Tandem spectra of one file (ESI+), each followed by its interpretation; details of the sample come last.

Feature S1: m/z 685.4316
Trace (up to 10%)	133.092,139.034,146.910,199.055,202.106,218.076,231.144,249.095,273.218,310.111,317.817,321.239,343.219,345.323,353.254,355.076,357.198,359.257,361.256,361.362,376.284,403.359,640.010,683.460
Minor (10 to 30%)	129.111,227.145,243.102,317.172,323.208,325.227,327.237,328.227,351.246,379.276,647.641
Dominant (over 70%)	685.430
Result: Tentative composition C42H63NaO4P+. Another ion of the same compound would help confirm this. tR 3.0 min.

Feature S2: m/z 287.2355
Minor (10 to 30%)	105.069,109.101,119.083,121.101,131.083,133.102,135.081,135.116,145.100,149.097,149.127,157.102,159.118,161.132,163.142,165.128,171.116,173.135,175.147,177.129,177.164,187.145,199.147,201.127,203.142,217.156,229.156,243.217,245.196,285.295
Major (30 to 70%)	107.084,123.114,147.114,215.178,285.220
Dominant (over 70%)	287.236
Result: Tentative composition C20H31O+. tR 3.1 min.
Assigned peaks: 105.069 = C8H9+ (C12H22O lost); 107.084 = C8H11+ (C12H20O lost); 109.101 = C8H13+ (C12H18O lost); 121.101 = C9H13+ (C11H18O lost); 133.102 = C10H13+ (C10H18O lost); 135.081 = C9H11O+ (C11H20 lost); 135.116 = C10H15+ (C10H16O lost); 145.100 = C11H13+ (C9H18O lost); 149.097 = C10H13O+ (C10H18 lost); 157.102 = C12H13+ (C8H18O lost); 159.118 = C12H15+ (C8H16O lost); 161.132 = C12H17+ (C8H14O lost); 165.128 = C11H17O+ (C9H14 lost); 171.116 = C13H15+ (C7H16O lost); 175.147 = C13H19+ (C7H12O lost); 177.129 = C12H17O+ (C8H14 lost); 177.164 = C13H21+ (C7H10O lost); 199.147 = C15H19+ (C5H12O lost); 201.127 = C14H17O+ (C6H14 lost); 203.142 = C14H19O+ (C6H12 lost); 215.178 = C16H23+ (C4H8O lost); 217.156 = C15H21O+ (C5H10 lost); 287.236 = C20H31O+ (precursor)

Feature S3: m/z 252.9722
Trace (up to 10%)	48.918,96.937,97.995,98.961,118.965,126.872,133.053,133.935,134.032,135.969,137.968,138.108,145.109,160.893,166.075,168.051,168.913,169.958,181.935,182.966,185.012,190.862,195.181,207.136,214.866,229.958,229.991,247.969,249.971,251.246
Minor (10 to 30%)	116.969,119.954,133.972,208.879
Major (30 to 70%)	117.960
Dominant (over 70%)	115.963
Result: Reads as inorganic or metal-containing ion. This scan alone may not settle the call. tR 3.9 min.

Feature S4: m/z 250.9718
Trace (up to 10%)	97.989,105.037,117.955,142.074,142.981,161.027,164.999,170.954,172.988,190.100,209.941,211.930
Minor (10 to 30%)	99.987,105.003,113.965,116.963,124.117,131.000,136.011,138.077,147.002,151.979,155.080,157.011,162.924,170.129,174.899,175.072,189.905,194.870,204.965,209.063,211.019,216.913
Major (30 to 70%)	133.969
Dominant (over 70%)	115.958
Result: Neutral losses: CH2O2 to 204.965. Ranked ion formulas (unconfirmed): C7H8ClN2O2S2+, score 0.11. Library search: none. tR 4.6 min.

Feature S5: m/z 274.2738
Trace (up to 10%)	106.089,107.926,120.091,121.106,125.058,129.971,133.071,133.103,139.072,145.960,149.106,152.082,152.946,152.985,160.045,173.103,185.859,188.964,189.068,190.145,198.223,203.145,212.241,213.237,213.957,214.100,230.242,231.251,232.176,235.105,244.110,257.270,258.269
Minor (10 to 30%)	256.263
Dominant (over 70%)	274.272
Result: Tentative composition C16H36NO2+. tR 6.0 min.

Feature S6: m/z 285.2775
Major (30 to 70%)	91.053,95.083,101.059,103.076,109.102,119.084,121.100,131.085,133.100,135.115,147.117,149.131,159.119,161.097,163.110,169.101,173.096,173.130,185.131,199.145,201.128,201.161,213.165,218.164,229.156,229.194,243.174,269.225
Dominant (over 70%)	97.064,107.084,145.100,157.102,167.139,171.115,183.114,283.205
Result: Tentative composition C18H37O2+. This scan alone may not settle the call. Some main peaks are unassigned, so the spectrum may be mixed. tR 6.8 min.

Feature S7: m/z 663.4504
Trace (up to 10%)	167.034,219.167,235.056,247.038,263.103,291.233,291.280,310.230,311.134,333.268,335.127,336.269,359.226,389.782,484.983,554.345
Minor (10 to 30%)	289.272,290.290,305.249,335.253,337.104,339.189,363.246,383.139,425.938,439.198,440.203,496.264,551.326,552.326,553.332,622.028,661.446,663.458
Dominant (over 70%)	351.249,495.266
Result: Tentatively Tris(2,4-di-tert-butylphenyl)phosphate, CC(C)(C)c1ccc(OP(=O)(Oc2ccc(C(C)(C)C)cc2C(C)(C)C)Oc2ccc(C(C)(C)C)cc2C(C)(C)C)c(C(C)(C)C)c1 or a related isomer (C42H63O4P, [M+H]+). This scan alone may not settle the call. tR 6.8 min.
Chance of each structure for C42H63O4P [M+H]+: Tris(2,4-di-tert-butylphenyl)phosphate, CC(C)(C)c1ccc(OP(=O)(Oc2ccc(C(C)(C)C)cc2C(C)(C)C)Oc2ccc(C(C)(C)C)cc2C(C)(C)C)c(C(C)(C)C)c1 (31%); tris(2,6-ditert-butylphenyl) phosphate, CC(C)(C)c1cccc(C(C)(C)C)c1OP(=O)(Oc1c(C(C)(C)C)cccc1C(C)(C)C)Oc1c(C(C)(C)C)cccc1C(C)(C)C (5%); something else (64%)
Assigned peaks: 383.139 = C22H24O4P+; 495.266 = C30H40O4P+ (C12H24 lost); 551.326 = C34H48O4P+ (C8H16 lost); 663.458 = C42H64O4P+ (precursor)

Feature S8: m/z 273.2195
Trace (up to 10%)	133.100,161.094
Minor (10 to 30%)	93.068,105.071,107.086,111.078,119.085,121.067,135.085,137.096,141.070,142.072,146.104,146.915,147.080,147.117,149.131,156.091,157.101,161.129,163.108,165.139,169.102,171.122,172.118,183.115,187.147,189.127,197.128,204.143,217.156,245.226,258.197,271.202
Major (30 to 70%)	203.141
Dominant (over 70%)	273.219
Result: Ion formula C19H29O+; adduct and structure open. This scan alone may not settle the call. tR 6.8 min.
Assigned peaks: 93.068 = C7H9+ (C12H20O lost); 105.071 = C8H9+ (C11H20O lost); 107.086 = C8H11+ (C11H18O lost); 119.085 = C9H11+ (C10H18O lost); 133.100 = C10H13+ (C9H16O lost); 137.096 = C9H13O+ (C10H16 lost); 141.070 = C11H9+ (C8H20O lost); 147.080 = C10H11O+ (C9H18 lost); 147.117 = C11H15+ (C8H14O lost); 149.131 = C11H17+ (C8H12O lost); 157.101 = C12H13+ (C7H16O lost); 187.147 = C14H19+ (C5H10O lost); 189.127 = C13H17O+ (C6H12 lost); 203.141 = C14H19O+ (C5H10 lost); 245.226 = C18H29+ (CO lost); 273.219 = C19H29O+ (precursor)

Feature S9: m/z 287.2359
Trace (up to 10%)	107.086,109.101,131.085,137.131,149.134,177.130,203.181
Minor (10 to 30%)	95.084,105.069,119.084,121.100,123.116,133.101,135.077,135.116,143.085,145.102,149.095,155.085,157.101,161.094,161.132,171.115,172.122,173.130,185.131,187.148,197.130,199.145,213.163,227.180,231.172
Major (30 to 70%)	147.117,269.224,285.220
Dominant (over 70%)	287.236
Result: Ion formula C20H31O+; adduct and structure open. tR 6.9 min.
Assigned peaks: 95.084 = C7H11+ (C13H20O lost); 105.069 = C8H9+ (C12H22O lost); 107.086 = C8H11+ (C12H20O lost); 109.101 = C8H13+ (C12H18O lost); 119.084 = C9H11+ (C11H20O lost); 121.100 = C9H13+ (C11H18O lost); 123.116 = C9H15+ (C11H16O lost); 131.085 = C10H11+ (C10H20O lost); 133.101 = C10H13+ (C10H18O lost); 135.116 = C10H15+ (C10H16O lost); 137.131 = C10H17+ (C10H14O lost); 143.085 = C11H11+ (C9H20O lost); 145.102 = C11H13+ (C9H18O lost); 147.117 = C11H15+ (C9H16O lost); 149.095 = C10H13O+ (C10H18 lost); 149.134 = C11H17+ (C9H14O lost); 155.085 = C12H11+ (C8H20O lost); 157.101 = C12H13+ (C8H18O lost); 161.094 = C11H13O+ (C9H18 lost); 161.132 = C12H17+ (C8H14O lost); 171.115 = C13H15+ (C7H16O lost); 185.131 = C14H17+ (C6H14O lost); 187.148 = C14H19+ (C6H12O lost); 203.181 = C15H23+ (C5H8O lost); 213.163 = C16H21+ (C4H10O lost); 227.180 = C17H23+ (C3H8O lost); 231.172 = C16H23O+ (C4H8 lost); 269.224 = C20H29+ (H2O lost); 287.236 = C20H31O+ (precursor)

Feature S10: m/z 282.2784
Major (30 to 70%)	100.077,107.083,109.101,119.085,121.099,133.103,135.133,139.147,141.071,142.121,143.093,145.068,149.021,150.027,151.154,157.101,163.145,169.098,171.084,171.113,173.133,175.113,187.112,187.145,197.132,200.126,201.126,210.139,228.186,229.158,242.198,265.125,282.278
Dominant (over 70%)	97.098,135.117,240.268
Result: Tentative composition C18H36NO+. Some main peaks are unassigned, so the spectrum may be mixed. tR 6.9 min.

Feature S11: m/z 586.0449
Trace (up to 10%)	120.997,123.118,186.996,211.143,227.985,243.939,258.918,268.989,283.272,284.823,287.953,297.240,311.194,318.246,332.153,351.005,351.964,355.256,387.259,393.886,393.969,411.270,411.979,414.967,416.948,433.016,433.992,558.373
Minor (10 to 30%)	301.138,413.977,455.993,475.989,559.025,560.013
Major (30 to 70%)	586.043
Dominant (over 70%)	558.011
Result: Neutral losses: C2H4 to 558.011. Small ions: 123.118 C9H15+. Ranked ion formulas (unconfirmed): C15H23N3NaO16P2+, score 0.19. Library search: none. tR 7.0 min.

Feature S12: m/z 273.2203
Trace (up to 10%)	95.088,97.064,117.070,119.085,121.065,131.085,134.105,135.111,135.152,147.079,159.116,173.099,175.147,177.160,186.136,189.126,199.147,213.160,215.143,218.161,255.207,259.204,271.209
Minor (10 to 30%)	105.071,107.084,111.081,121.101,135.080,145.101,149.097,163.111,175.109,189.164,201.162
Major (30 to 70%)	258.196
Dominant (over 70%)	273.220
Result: C19H29O+; most likely C19H28O as [M+H]+. No structure assigned. tR 7.0 min.
Assigned peaks: 97.064 = C6H9O+ (C13H20 lost); 105.071 = C8H9+ (C11H20O lost); 107.084 = C8H11+ (C11H18O lost); 111.081 = C7H11O+ (C12H18 lost); 117.070 = C9H9+ (C10H20O lost); 119.085 = C9H11+ (C10H18O lost); 121.065 = C8H9O+ (C11H20 lost); 121.101 = C9H13+ (C10H16O lost); 131.085 = C10H11+ (C9H18O lost); 135.080 = C9H11O+ (C10H18 lost); 145.101 = C11H13+ (C8H16O lost); 147.079 = C10H11O+ (C9H18 lost); 149.097 = C10H13O+ (C9H16 lost); 159.116 = C12H15+ (C7H14O lost); 163.111 = C11H15O+ (C8H14 lost); 175.147 = C13H19+ (C6H10O lost); 189.126 = C13H17O+ (C6H12 lost); 189.164 = C14H21+ (C5H8O lost); 199.147 = C15H19+ (C4H10O lost); 201.162 = C15H21+ (C4H8O lost); 215.143 = C15H19O+ (C4H10 lost); 259.204 = C18H27O+ (CH2 lost); 273.220 = C19H29O+ (precursor)

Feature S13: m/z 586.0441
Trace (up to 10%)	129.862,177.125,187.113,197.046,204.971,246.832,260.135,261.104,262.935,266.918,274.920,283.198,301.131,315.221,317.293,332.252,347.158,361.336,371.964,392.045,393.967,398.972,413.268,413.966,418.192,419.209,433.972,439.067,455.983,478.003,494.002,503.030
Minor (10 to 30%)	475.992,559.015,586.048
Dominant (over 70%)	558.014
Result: Neutral losses: C2H4 to 558.014. Ranked ion formulas (unconfirmed): C15H23N3NaO16P2+, score 0.63. Top candidate: [M+Na]+ of C15H23N3O16P2. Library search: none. tR 7.0 min.

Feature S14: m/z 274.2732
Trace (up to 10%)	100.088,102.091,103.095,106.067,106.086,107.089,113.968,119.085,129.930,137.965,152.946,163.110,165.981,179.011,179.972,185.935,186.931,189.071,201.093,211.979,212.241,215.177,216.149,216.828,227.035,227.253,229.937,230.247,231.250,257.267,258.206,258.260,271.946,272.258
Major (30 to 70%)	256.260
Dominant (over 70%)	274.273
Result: Tentative composition C16H36NO2+. tR 10.0 min.

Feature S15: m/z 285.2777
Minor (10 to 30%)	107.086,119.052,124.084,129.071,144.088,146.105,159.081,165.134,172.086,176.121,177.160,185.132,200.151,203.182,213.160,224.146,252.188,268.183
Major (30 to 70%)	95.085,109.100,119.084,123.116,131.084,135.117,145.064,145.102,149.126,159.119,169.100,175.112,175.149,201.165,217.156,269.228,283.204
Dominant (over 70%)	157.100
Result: Tentative composition C18H37O2+. This scan alone may not settle the call. Some main peaks are unassigned, so the spectrum may be mixed. tR 10.8 min.

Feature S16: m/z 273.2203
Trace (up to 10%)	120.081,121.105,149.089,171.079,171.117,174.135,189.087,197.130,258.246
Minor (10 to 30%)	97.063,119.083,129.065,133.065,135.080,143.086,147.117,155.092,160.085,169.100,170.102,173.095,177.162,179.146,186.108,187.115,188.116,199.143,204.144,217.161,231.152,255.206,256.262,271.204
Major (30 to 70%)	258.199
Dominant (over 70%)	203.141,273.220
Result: Ranked ion formulas (unconfirmed): C19H29O+, score 0.76. Assuming C19H29O+: peaks explained: 217.161 C15H21O+, 203.141 C14H19O+, 173.095 C12H13O+, 171.117 C13H15+, 147.117 C11H15+, 143.086 C11H11+, 135.080 C9H11O+, 133.065 C9H9O+. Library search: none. tR 10.8 min.

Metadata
Acquired on: maXis
This injection: run type: blank
Data set: Cave Bacteria Metabolic Profiling
